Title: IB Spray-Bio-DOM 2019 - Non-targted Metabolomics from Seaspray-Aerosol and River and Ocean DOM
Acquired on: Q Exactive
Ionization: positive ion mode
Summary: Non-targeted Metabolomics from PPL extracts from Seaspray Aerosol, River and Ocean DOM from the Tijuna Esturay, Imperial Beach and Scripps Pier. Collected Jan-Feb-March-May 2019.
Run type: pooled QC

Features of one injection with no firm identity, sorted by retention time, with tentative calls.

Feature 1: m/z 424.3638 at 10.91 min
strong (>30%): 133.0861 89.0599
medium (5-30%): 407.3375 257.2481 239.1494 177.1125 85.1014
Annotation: Neutral losses: NH3 to 407.3375. Likely Laureth-5, CCCCCCCCCCCCOCCOCCOCCOCCOCCO or a close isomer (C22H46O6, [M+NH4]+). Likely class: Organooxygen compounds. Estimated probability 0.82.
Candidates for C22H46O6 [M+NH4]+, with the chance of each: Laureth-5, CCCCCCCCCCCCOCCOCCOCCOCCOCCO, p=82% | none of these, p=18%

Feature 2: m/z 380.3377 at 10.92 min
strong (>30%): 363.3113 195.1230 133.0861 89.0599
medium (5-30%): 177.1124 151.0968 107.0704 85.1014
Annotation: Neutral losses: NH3 to 363.3113. Likely 3,6,9,12-Tetraoxatetracosan-1-ol, CCCCCCCCCCCCOCCOCCOCCOCCO or a close isomer (C20H42O5, [M+NH4]+). Likely class: Organooxygen compounds. Estimated probability 0.83.
Candidates for C20H42O5 [M+NH4]+, with the chance of each: 3,6,9,12-Tetraoxatetracosan-1-ol, CCCCCCCCCCCCOCCOCCOCCOCCO, p=83% | 2-[2-[2-[2-(3-methylundecoxy)ethoxy]ethoxy]ethoxy]ethanol, CCCCCCCCC(C)CCOCCOCCOCCOCCO, p=6% | none of these, p=11%

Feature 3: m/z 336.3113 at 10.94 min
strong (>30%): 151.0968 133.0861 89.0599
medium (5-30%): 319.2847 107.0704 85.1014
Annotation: Neutral losses: NH3 to 319.2847. Fragments: 319.2847 C18H39O4+, 151.0968 C6H15O4+, 85.1014 C6H13+. Likely Triethylene Glycol Monododecyl Ether, CCCCCCCCCCCCOCCOCCOCCO or a close isomer (C18H38O4, [M+NH4]+). Likely class: Organooxygen compounds. Estimated probability 0.72.
Candidates for C18H38O4 [M+NH4]+, with the chance of each: Triethylene Glycol Monododecyl Ether, CCCCCCCCCCCCOCCOCCOCCO, p=72% | 2-[2-[2-(10-methylundecoxy)ethoxy]ethoxy]ethanol, CC(C)CCCCCCCCCOCCOCCOCCO, p=6% | 2-[2-[2-(3-methylundecoxy)ethoxy]ethoxy]ethanol, CCCCCCCCC(C)CCOCCOCCOCCO, p=5% | 2-[2-[2-(9-methylundecoxy)ethoxy]ethoxy]ethanol, CCC(C)CCCCCCCCOCCOCCOCCO, p=4% | 2-[2-[2-(5-methylundecoxy)ethoxy]ethoxy]ethanol, CCCCCCC(C)CCCCOCCOCCOCCO, p=3% | none of these, p=10%

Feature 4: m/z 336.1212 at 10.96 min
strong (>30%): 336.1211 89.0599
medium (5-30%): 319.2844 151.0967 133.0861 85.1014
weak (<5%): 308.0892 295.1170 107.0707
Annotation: Fragment formulas: 308.0892 C16H15NNaO4+, 107.0707 C4H11O3+, 85.1014 C6H13+. [M+Na]+ of C18H19NO4; best candidate, uncertain: Coumarin 314, CCOC(=O)c1cc2cc3c4c(c2oc1=O)CCCN4CCC3. Estimated probability 0.62.
Candidates for C18H19NO4 [M+Na]+, with the chance of each: Coumarin 314, CCOC(=O)c1cc2cc3c4c(c2oc1=O)CCCN4CCC3, p=62% | none of these, p=38%

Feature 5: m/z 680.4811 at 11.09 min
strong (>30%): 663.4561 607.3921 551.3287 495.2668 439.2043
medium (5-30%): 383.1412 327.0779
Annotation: Neutral losses: NH3 to 663.4561. Fragments: 551.3287 C34H48O4P+, 495.2668 C30H40O4P+. [M+NH4]+ of C42H63O4P, probably Tris(2,4-di-tert-butylphenyl)phosphate, CC(C)(C)c1ccc(OP(=O)(Oc2ccc(C(C)(C)C)cc2C(C)(C)C)Oc2ccc(C(C)(C)C)cc2C(C)(C)C)c(C(C)(C)C)c1. Likely class: Organic phosphoric acids and derivatives. Estimated probability 0.84.
Candidates for C42H63O4P [M+NH4]+, with the chance of each: Tris(2,4-di-tert-butylphenyl)phosphate, CC(C)(C)c1ccc(OP(=O)(Oc2ccc(C(C)(C)C)cc2C(C)(C)C)Oc2ccc(C(C)(C)C)cc2C(C)(C)C)c(C(C)(C)C)c1, p=84% | none of these, p=16%

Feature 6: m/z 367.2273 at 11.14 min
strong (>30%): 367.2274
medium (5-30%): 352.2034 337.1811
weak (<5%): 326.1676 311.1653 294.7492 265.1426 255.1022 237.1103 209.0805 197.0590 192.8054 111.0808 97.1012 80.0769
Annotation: Neutral losses: C4H8 to 311.1653. Ion formula C24H31O3+; adduct and structure open. This scan alone may not settle the call. Estimated probability 0.94.

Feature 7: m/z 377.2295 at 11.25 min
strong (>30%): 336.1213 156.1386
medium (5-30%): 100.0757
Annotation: No formula scored well. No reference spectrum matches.

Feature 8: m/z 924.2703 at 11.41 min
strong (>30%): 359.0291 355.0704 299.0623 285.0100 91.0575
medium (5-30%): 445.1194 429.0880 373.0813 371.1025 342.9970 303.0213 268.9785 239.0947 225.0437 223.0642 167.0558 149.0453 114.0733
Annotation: Likely siloxane background ion. Estimated probability 0.95.

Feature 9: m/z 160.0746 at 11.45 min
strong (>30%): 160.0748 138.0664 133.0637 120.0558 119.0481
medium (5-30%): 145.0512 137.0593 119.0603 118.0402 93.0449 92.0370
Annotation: Neutral losses: HCN to 133.0637. No formula scored well. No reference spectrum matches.

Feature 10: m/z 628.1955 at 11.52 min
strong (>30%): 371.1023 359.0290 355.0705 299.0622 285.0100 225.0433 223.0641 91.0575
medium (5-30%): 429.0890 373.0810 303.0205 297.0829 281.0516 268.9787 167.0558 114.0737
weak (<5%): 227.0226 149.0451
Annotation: Likely siloxane background ion. Estimated probability 0.95.

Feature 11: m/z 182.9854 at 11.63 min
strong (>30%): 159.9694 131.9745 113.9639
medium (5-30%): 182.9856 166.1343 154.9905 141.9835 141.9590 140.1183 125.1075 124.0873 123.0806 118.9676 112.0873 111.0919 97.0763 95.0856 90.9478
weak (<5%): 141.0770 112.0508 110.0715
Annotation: Likely inorganic or metal-containing ion. This scan alone may not settle the call. Estimated probability 0.78.

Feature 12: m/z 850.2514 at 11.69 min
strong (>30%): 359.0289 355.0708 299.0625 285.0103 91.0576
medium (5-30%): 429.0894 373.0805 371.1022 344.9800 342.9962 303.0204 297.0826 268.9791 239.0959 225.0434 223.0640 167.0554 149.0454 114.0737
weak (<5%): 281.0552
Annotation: Likely siloxane background ion. Estimated probability 0.95.

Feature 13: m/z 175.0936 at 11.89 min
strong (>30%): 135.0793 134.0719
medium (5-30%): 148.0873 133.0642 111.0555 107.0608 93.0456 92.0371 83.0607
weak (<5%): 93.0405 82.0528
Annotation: No formula scored well. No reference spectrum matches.

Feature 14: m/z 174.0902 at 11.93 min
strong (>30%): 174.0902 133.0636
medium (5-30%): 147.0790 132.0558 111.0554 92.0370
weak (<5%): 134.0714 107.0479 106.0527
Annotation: No formula scored well. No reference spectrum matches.

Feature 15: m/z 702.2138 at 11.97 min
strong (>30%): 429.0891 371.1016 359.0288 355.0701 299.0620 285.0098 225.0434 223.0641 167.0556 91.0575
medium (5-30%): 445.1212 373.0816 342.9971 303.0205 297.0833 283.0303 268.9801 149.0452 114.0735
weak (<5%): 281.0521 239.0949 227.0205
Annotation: Likely siloxane background ion. Estimated probability 0.95.

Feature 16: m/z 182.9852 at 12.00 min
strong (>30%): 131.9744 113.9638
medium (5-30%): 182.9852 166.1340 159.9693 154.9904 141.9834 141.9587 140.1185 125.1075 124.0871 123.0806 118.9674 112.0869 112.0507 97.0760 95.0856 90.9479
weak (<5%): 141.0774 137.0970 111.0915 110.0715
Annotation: Neutral losses: CO to 154.9904. No formula scored well. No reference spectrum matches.

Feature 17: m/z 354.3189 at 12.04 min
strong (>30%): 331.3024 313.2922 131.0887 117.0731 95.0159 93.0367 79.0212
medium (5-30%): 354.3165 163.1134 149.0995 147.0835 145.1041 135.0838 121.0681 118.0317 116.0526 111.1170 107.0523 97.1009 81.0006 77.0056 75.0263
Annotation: No formula scored well. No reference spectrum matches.

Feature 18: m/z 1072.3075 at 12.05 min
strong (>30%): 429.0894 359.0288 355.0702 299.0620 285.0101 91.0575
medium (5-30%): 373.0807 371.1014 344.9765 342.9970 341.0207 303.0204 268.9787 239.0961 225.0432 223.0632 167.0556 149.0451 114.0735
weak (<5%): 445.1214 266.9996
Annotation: Likely siloxane background ion. Estimated probability 0.95.

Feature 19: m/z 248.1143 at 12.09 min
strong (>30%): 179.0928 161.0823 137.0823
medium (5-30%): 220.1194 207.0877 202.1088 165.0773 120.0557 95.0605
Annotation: Neutral losses: CO to 220.1194. Peaks explained: 220.1194 C10H14N5O+, 207.0877 C9H11N4O2+, 179.0928 C8H11N4O+, 165.0773 C7H9N4O+, 161.0823 C8H9N4+, 137.0823 C6H9N4+. Best ion formula, uncertain: C11H14N5O2+. Estimated probability 0.61.

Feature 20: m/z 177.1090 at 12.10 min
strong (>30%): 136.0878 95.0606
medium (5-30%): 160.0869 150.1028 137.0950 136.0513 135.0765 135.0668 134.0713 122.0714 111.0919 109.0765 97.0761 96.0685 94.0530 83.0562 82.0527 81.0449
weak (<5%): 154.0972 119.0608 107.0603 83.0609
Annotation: No formula scored well. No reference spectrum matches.

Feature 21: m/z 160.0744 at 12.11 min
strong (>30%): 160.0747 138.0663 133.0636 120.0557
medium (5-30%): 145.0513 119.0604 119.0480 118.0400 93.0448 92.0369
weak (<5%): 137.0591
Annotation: Neutral losses: HCN to 133.0636. No formula scored well. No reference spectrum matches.

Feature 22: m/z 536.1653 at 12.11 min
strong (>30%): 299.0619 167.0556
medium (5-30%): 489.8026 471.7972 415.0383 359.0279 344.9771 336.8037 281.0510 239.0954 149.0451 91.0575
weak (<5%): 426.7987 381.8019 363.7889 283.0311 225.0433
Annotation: Likely siloxane background ion. Estimated probability 0.95.
